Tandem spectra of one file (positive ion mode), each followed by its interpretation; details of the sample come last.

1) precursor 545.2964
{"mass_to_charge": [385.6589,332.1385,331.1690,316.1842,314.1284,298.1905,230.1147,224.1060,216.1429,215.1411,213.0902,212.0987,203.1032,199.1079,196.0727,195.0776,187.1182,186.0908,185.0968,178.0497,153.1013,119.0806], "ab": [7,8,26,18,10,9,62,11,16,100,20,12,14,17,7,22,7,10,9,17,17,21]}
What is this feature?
Ion C23H41N6O9+, likely [M+H]+ of C23H40N6O9; structure open. Likely class: Carboxylic acids and derivatives. A better scan would help confirm this. (p = 0.90). tR 110 s.
Assigned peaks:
  119.0806 C4H11N2O2+
  153.1013 C8H13N2O+
  178.0497 C9H8NO3+
  185.0968 C13H13O+
  186.0908 C12H12NO+
  187.1182 C7H15N4O2+
  195.0776 C9H11N2O3+
  196.0727 C8H10N3O3+
  199.1079 C9H15N2O3+
  224.1060 C15H14NO+
  230.1147 C9H16N3O4+
  314.1284 C8H20N5O8+
  332.1385 C8H22N5O9+
Candidates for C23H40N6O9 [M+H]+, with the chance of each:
  0.18 CC(C)C(NC(=O)C1CCCN1C(=O)C(NC(=O)C(CCC(N)=O)NC(=O)C(N)C(C)O)C(C)O)C(=O)O (in silico)
  0.82 other

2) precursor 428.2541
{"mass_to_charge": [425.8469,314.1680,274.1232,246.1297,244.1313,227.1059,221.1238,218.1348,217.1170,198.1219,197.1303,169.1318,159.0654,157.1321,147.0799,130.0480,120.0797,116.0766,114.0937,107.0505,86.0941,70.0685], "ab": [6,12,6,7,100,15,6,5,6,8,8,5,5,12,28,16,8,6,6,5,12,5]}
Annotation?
Ion C19H34N5O6+, likely [M+H]+ of C19H33N5O6; structure open. Likely class: Polypeptides. A better scan would help confirm this. (p = 0.86). tR 110 s.
Assigned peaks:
  107.0505 C7H7O+
  120.0797 C8H10N+
  147.0799 C10H11O+
  217.1170 C9H17N2O4+
  221.1238 C7H17N4O4+
  227.1059 C15H15O2+
  244.1313 C10H18N3O4+
  314.1680 C14H24N3O5+
Candidates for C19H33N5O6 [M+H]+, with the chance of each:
  0.11 CCC(C)C(NC(=O)C(C)N)C(=O)N1CCCC1C(=O)NC(CCC(N)=O)C(=O)O (in silico)
  0.07 CC(C)CC(NC(=O)C(C)N)C(=O)N1CCCC1C(=O)NC(CCC(N)=O)C(=O)O (in silico)
  0.82 other

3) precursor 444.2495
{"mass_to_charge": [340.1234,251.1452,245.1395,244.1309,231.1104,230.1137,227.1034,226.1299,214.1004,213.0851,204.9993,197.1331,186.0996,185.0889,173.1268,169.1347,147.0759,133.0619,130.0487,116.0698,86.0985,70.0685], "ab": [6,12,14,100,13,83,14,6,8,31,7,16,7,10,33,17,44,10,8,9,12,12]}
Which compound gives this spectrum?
Ion C19H34N5O7+, likely [M+H]+ of C19H33N5O7; structure open. A better scan would help confirm this. (p = 0.82). tR 111 s.
Assigned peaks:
  116.0698 C5H10NO2+
  130.0487 C5H8NO3+
  133.0619 C4H9N2O3+
  147.0759 C5H11N2O3+
  169.1347 C9H17N2O+
  186.0996 C6H12N5O2+
  197.1331 C15H17+
  227.1034 C10H15N2O4+
  230.1137 C9H16N3O4+
  245.1395 C12H21O5+
Candidates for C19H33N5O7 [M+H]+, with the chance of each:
  0.06 CC(C)C(NC(=O)C(N)C(C)O)C(=O)N1CCCC1C(=O)NC(CCC(N)=O)C(=O)O (in silico)
  0.04 CCC(C)C(NC(=O)C(N)CO)C(=O)N1CCCC1C(=O)NC(CCC(N)=O)C(=O)O (in silico)
  0.90 other

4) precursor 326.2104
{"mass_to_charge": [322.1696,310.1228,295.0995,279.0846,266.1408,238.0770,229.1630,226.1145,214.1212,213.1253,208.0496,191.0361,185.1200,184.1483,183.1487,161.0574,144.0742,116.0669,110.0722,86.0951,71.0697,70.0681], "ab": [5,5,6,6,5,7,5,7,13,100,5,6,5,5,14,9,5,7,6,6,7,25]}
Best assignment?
Best ion formula, uncertain: C16H28N3O4+. (p = 0.58). tR 111 s.
Assigned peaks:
  86.0951 C5H12N+
  110.0722 C5H8N3+
  161.0574 C5H9N2O4+
  183.1487 C10H19N2O+
  214.1212 C14H16NO+
  266.1408 C14H20NO4+ loss of C2H8N2
Candidates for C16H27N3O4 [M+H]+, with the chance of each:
  0.33 Ile-Pro-Pro, CCC(C)C(N)C(=O)N1CCCC1C(=O)N1CCCC1C(=O)O
  0.19 Leu-Pro-Pro, CC(C)CC(N)C(=O)N1CCCC1C(=O)N1CCCC1C(=O)O
  0.48 other

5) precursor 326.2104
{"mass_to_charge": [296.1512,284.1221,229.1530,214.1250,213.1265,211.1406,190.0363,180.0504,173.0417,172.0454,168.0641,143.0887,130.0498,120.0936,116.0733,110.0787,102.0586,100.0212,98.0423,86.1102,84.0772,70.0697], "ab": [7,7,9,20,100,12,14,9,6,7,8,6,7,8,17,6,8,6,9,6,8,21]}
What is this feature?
Ion C16H28N3O4+, likely [M+H]+ of C16H27N3O4; structure open. A better scan would help confirm this. (p = 0.76). tR 113 s.
Assigned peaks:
  130.0498 C5H8NO3+
  168.0641 C8H10NO3+
  213.1265 C15H17O+
  214.1250 C14H16NO+
  229.1530 C11H21N2O3+ loss of C5H7NO
Candidates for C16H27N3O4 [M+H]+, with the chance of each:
  0.25 Ile-Pro-Pro, CCC(C)C(N)C(=O)N1CCCC1C(=O)N1CCCC1C(=O)O
  0.24 Leu-Pro-Pro, CC(C)CC(N)C(=O)N1CCCC1C(=O)N1CCCC1C(=O)O
  0.51 other

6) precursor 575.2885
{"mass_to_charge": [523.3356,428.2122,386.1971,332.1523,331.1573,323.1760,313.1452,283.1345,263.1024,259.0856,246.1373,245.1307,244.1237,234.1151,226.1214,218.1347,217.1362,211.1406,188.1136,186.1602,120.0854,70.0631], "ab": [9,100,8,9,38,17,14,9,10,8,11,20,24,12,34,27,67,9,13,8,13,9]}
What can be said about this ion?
Tentatively NC(=O)CCC(NC(=O)C1CCCN1C(=O)C1CCCN1C(=O)C(N)Cc1ccccc1)C(=O)NC(CO)C(=O)O or a related isomer (C27H38N6O8, [M+H]+). Likely class: Polypeptides. A better scan would help confirm this. (p = 0.68). tR 114 s.
Assigned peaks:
  186.1602 C9H20N3O+
  188.1136 C6H14N5O2+
  211.1406 C6H19N4O4+
  226.1214 C15H16NO+
  244.1237 C5H18N5O6+
  246.1373 C12H16N5O+
  386.1971 C22H28NO5+
Candidates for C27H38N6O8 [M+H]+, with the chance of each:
  0.68 NC(=O)CCC(NC(=O)C1CCCN1C(=O)C1CCCN1C(=O)C(N)Cc1ccccc1)C(=O)NC(CO)C(=O)O
  0.32 other

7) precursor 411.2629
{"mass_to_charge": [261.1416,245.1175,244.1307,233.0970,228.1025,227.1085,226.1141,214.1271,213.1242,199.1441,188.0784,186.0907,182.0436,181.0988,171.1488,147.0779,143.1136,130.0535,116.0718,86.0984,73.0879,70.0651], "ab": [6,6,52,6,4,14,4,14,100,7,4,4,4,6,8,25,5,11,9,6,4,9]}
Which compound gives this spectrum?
Tentatively CC(C)C(N)C(=O)NC(C(=O)N1CCCC1C(=O)N1CCCC1C(=O)O)C(C)C or a related isomer (C20H34N4O5, [M+H]+). Likely class: Polypeptides. A better scan would help confirm this. (p = 0.65). tR 114 s.
Assigned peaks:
  70.0651 C4H8N+
  116.0718 C5H10NO2+
  147.0779 C5H11N2O3+
  171.1488 C9H19N2O+
  181.0988 C9H13N2O2+
  182.0436 C8H8NO4+
  186.0907 C12H12NO+
  199.1441 C10H19N2O2+
  213.1242 C10H17N2O3+
  244.1307 C10H18N3O4+
  261.1416 C11H21N2O5+
Candidates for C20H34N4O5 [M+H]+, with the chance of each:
  0.65 CC(C)C(N)C(=O)NC(C(=O)N1CCCC1C(=O)N1CCCC1C(=O)O)C(C)C
  0.35 other

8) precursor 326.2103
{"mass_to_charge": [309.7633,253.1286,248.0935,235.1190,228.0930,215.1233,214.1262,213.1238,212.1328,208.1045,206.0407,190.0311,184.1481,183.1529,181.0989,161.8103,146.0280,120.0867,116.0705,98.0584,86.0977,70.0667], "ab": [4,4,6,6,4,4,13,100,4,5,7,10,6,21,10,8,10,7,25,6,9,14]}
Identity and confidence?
Tentatively Ile-Pro-Pro, CCC(C)C(N)C(=O)N1CCCC1C(=O)N1CCCC1C(=O)O or a related isomer (C16H27N3O4, [M+H]+). Likely class: Polypeptides. (p = 0.51). tR 115 s.
Assigned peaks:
  70.0667 C4H8N+
  86.0977 C5H12N+
  98.0584 C5H8NO+
  116.0705 C5H10NO2+
  181.0989 C9H13N2O2+
  213.1238 C10H17N2O3+
Candidates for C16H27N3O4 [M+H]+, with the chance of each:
  0.34 Ile-Pro-Pro, CCC(C)C(N)C(=O)N1CCCC1C(=O)N1CCCC1C(=O)O
  0.30 Leu-Pro-Pro, CC(C)CC(N)C(=O)N1CCCC1C(=O)N1CCCC1C(=O)O
  0.36 other

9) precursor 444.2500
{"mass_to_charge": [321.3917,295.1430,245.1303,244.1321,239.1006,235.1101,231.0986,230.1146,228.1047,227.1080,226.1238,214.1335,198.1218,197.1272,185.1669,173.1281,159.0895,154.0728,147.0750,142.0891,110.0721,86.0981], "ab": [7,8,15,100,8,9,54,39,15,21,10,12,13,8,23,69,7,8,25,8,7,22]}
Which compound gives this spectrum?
Ion C19H34N5O7+, likely [M+H]+ of C19H33N5O7; structure open. A better scan would help confirm this. (p = 0.85). tR 115 s.
Assigned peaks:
  86.0981 C5H12N+
  110.0721 C5H8N3+
  173.1281 C8H17N2O2+
  185.1669 C10H21N2O+
  197.1272 C10H17N2O2+
  214.1335 C13H16N3+
  226.1238 C15H16NO+
  227.1080 C15H15O2+
  230.1146 C9H16N3O4+
  231.0986 C9H15N2O5+
  244.1321 C15H18NO2+
Candidates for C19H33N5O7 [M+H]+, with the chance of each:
  0.06 CC(C)C(NC(=O)C(N)C(C)O)C(=O)N1CCCC1C(=O)NC(CCC(N)=O)C(=O)O (in silico)
  0.04 CCC(C)C(NC(=O)C(N)CO)C(=O)N1CCCC1C(=O)NC(CCC(N)=O)C(=O)O (in silico)
  0.90 other

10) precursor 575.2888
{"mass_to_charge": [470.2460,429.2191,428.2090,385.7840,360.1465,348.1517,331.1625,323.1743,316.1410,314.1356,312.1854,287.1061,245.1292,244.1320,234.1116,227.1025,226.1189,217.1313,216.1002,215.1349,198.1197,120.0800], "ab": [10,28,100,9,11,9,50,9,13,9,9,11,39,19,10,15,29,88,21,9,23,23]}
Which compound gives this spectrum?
Tentatively NC(=O)CCC(NC(=O)C1CCCN1C(=O)C1CCCN1C(=O)C(N)Cc1ccccc1)C(=O)NC(CO)C(=O)O or a related isomer (C27H38N6O8, [M+H]+). Likely class: Polypeptides. A better scan would help confirm this. (p = 0.62). tR 116 s.
Assigned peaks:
  120.0800 C8H10N+
  226.1189 C10H16N3O3+
  234.1116 C13H16NO3+
  244.1320 C15H18NO2+
  245.1292 C14H17N2O2+
  360.1465 C19H22NO6+
  429.2191 C20H33N2O8+
  470.2460 C22H36N3O8+
Candidates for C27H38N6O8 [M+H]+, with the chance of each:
  0.62 NC(=O)CCC(NC(=O)C1CCCN1C(=O)C1CCCN1C(=O)C(N)Cc1ccccc1)C(=O)NC(CO)C(=O)O
  0.38 other

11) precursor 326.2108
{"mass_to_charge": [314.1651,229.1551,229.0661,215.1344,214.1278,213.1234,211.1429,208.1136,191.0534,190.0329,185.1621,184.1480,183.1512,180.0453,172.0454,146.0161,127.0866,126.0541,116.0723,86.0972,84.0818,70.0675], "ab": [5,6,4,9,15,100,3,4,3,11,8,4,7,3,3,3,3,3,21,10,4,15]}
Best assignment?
Tentatively Ile-Pro-Pro, CCC(C)C(N)C(=O)N1CCCC1C(=O)N1CCCC1C(=O)O or a related isomer (C16H27N3O4, [M+H]+). Likely class: Polypeptides. (p = 0.51). tR 121 s.
Assigned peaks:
  86.0972 C5H12N+
  116.0723 C5H10NO2+
  183.1512 C10H19N2O+
  208.1136 C15H14N+
  213.1234 C10H17N2O3+
  229.1551 C11H21N2O3+ loss of C5H7NO
Candidates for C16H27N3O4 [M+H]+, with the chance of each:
  0.32 Ile-Pro-Pro, CCC(C)C(N)C(=O)N1CCCC1C(=O)N1CCCC1C(=O)O
  0.26 Leu-Pro-Pro, CC(C)CC(N)C(=O)N1CCCC1C(=O)N1CCCC1C(=O)O
  0.42 other

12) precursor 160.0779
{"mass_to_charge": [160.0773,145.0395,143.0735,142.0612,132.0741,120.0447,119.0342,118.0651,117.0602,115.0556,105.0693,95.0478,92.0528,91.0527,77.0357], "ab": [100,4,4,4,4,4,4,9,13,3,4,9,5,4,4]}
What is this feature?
Best ion formula, uncertain: C10H10NO+. A better scan would help confirm this. tR 122 s.

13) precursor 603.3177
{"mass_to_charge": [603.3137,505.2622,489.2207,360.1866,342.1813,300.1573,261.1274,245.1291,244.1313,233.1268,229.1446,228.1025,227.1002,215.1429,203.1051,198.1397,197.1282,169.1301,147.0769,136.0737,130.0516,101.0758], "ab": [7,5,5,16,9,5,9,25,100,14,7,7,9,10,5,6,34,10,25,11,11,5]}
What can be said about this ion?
[M+H]+ of C29H42N6O8; probably CC(C)C(N)C(=O)N1CCCC1C(=O)NC(Cc1ccc(O)cc1)C(=O)N1CCCC1C(=O)NC(CCC(N)=O)C(=O)O or a near isomer. Likely class: Polypeptides. (p = 0.74). tR 122 s.
Assigned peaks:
  130.0516 C5H8NO3+
  147.0769 C5H11N2O3+
  197.1282 C10H17N2O2+
  215.1429 C15H19O+
  228.1025 C14H14NO2+
  245.1291 C14H17N2O2+
  342.1813 C19H24N3O3+
  360.1866 C14H26N5O6+
  505.2622 C25H37N4O7+ loss of C4H6N2O
  603.3137 C29H43N6O8+ (precursor)
Candidates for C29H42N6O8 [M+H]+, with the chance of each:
  0.74 CC(C)C(N)C(=O)N1CCCC1C(=O)NC(Cc1ccc(O)cc1)C(=O)N1CCCC1C(=O)NC(CCC(N)=O)C(=O)O
  0.26 other

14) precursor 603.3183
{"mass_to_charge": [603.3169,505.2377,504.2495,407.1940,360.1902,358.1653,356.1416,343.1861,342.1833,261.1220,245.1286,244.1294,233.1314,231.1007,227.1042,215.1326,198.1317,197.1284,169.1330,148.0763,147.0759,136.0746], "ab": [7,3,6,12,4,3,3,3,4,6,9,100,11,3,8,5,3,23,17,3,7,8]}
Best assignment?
[M+H]+ of C29H42N6O8; probably CC(C)C(N)C(=O)N1CCCC1C(=O)NC(Cc1ccc(O)cc1)C(=O)N1CCCC1C(=O)NC(CCC(N)=O)C(=O)O or a near isomer. Likely class: Polypeptides. (p = 0.76). tR 124 s.
Assigned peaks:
  136.0746 C8H10NO+
  147.0759 C5H11N2O3+
  169.1330 C9H17N2O+
  197.1284 C10H17N2O2+
  233.1314 C18H17+
  244.1294 C10H18N3O4+
  245.1286 C14H17N2O2+
  504.2495 C24H34N5O7+ loss of C5H9NO
  603.3169 C29H43N6O8+ (precursor)
Candidates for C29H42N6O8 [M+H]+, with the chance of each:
  0.76 CC(C)C(N)C(=O)N1CCCC1C(=O)NC(Cc1ccc(O)cc1)C(=O)N1CCCC1C(=O)NC(CCC(N)=O)C(=O)O
  0.24 other

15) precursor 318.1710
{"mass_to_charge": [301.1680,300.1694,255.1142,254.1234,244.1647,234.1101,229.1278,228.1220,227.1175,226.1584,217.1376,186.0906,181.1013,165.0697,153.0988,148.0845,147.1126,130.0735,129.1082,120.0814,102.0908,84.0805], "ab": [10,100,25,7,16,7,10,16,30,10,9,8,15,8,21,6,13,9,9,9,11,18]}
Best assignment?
Best ion formula, uncertain: C18H24NO4+. A better scan would help confirm this. Much of the strong signal is not assigned to this ion. tR 126 s.

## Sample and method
Sample origin: Pseudomonas aeruginosa
Acquired on: microTOF LC
Preparation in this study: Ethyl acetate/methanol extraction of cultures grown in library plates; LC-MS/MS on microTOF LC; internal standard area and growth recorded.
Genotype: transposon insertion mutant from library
Extract: ethyl acetate/methanol
Strain: PA14
Data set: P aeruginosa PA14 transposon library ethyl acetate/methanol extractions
